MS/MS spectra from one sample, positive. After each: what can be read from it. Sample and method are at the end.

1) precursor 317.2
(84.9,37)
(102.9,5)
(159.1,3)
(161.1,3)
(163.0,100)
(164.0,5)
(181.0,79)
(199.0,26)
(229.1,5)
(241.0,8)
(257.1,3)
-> Tentative composition C16H29O6+. The call may need more than this one scan. Retention time: 1.0 min.

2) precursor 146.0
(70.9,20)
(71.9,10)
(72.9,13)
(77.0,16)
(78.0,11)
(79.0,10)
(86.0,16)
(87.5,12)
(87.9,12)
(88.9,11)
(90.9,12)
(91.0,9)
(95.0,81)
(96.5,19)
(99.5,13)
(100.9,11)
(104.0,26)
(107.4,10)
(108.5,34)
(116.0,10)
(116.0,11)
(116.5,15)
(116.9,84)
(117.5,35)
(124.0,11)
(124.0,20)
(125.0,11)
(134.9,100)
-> Reads as inorganic or metal-containing ion. This scan alone may not settle the call. Retention time: 0.9 min.

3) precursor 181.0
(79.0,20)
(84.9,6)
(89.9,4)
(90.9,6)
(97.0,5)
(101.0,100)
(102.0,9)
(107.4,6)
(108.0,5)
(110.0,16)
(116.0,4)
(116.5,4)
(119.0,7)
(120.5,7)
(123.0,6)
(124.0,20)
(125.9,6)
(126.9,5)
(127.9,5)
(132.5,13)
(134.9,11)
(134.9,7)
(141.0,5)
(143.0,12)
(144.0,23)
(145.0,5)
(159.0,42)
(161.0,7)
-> Reads as inorganic or metal-containing ion. This scan alone may not settle the call. Retention time: 0.6 min.

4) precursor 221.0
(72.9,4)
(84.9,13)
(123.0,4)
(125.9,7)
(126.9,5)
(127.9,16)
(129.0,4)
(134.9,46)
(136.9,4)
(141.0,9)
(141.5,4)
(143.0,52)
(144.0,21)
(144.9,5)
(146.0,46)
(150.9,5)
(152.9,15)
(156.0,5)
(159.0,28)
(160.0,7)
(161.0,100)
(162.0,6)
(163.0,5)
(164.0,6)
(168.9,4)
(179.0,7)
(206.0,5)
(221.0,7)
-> Reads as inorganic or metal-containing ion. This scan alone may not settle the call. Retention time: 2.0 min.

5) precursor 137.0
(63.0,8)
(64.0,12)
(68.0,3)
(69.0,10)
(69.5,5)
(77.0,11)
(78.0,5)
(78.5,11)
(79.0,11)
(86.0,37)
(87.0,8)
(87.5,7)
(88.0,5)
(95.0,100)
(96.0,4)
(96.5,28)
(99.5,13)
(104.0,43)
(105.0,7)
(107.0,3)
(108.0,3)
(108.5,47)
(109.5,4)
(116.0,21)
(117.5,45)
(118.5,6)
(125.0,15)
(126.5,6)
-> Reads as inorganic or metal-containing ion. This scan alone may not settle the call. Retention time: 3.0 min.

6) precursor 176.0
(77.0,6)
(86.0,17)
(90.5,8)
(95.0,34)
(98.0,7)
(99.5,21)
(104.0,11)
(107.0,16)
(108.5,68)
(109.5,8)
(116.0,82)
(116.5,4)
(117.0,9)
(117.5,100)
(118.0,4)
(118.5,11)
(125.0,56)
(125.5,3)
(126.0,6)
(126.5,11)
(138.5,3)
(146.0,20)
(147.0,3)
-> Reads as inorganic or metal-containing ion. This scan alone may not settle the call. Retention time: 0.5 min.

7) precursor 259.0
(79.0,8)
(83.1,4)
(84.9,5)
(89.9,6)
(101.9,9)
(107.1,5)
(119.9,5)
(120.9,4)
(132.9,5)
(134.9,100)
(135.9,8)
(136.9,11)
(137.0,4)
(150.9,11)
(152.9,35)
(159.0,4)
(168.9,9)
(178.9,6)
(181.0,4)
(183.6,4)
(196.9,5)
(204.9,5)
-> Reads as inorganic or metal-containing ion. This scan alone may not settle the call. Retention time: 2.1 min.

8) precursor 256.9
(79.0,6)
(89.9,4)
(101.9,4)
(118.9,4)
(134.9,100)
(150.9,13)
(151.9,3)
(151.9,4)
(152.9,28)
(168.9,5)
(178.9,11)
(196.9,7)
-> Reads as inorganic or metal-containing ion. This scan alone may not settle the call. Retention time: 1.2 min.

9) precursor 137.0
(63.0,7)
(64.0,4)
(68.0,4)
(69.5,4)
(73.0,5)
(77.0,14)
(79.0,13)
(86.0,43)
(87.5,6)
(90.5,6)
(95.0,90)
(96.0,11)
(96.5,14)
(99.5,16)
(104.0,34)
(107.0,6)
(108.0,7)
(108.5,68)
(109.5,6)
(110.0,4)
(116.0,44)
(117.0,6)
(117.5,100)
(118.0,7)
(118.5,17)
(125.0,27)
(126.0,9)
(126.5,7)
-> Reads as inorganic or metal-containing ion. This scan alone may not settle the call. Retention time: 0.9 min.

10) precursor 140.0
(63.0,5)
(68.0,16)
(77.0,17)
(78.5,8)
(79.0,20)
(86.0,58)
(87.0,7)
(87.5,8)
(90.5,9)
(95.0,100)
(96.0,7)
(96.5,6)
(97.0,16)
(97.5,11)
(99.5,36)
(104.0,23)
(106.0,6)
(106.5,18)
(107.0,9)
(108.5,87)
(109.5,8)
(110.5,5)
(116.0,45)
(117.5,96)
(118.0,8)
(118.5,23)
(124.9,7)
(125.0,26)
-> Reads as inorganic or metal-containing ion. This scan alone may not settle the call. Retention time: 0.9 min.

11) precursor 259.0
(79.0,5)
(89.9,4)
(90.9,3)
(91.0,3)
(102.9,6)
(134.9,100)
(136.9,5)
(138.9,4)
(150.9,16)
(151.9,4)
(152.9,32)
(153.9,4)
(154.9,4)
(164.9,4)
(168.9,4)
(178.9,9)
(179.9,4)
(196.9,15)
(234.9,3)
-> Reads as inorganic or metal-containing ion. This scan alone may not settle the call. Retention time: 1.5 min.

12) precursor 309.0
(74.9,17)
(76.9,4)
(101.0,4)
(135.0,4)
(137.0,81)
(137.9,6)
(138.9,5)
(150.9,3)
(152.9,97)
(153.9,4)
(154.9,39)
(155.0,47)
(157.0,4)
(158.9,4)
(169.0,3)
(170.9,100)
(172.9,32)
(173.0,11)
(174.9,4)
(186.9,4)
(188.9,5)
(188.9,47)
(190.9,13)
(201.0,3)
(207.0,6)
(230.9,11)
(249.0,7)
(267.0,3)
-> Reads as inorganic or metal-containing ion. This scan alone may not settle the call. Retention time: 1.4 min.

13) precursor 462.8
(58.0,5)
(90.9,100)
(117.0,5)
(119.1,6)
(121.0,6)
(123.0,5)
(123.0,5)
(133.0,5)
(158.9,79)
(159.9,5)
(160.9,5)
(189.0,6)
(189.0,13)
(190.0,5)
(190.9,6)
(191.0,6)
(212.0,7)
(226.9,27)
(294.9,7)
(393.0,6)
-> Reads as inorganic or metal-containing ion. This scan alone may not settle the call. Retention time: 10.6 min.

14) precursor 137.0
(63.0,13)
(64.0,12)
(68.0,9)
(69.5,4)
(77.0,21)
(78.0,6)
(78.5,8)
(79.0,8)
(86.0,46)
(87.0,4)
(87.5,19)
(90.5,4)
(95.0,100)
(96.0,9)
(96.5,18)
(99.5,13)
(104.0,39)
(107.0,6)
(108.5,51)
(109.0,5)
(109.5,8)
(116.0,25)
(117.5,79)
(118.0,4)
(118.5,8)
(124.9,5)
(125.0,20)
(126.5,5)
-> Reads as inorganic or metal-containing ion. This scan alone may not settle the call. Retention time: 0.4 min.

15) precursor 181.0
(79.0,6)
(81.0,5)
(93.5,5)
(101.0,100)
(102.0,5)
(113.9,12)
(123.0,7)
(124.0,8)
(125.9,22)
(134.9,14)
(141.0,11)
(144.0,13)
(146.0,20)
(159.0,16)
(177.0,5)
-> Reads as inorganic or metal-containing ion. This scan alone may not settle the call. Retention time: 1.9 min.

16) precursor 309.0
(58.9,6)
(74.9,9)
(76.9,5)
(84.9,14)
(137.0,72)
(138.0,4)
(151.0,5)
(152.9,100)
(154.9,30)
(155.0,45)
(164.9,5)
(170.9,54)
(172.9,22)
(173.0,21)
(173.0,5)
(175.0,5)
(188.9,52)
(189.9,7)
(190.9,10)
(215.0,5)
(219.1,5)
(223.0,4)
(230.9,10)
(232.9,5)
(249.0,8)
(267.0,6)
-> Reads as inorganic or metal-containing ion. This scan alone may not settle the call. Retention time: 2.7 min.

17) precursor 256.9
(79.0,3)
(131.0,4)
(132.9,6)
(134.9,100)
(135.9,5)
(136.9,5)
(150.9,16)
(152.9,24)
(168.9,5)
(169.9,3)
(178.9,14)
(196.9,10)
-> Reads as inorganic or metal-containing ion. This scan alone may not settle the call. Retention time: 0.7 min.

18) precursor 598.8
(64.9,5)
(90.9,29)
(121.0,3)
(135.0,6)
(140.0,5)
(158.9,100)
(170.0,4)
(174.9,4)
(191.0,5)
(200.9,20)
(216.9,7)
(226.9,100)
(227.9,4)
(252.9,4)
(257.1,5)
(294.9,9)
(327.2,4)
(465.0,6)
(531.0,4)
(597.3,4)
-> Reads as inorganic or metal-containing ion. This scan alone may not settle the call. Retention time: 10.1 min.

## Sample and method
Source: Cyanobacteria
Acquired on: maXis
Study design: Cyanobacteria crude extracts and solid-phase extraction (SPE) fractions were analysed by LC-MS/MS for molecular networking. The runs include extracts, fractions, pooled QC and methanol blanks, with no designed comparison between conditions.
Method: C18 reversed phase, ESI, maXis Q-TOF
Title: Cyanobacteria extracts and fractions - LC-MSMS
Repository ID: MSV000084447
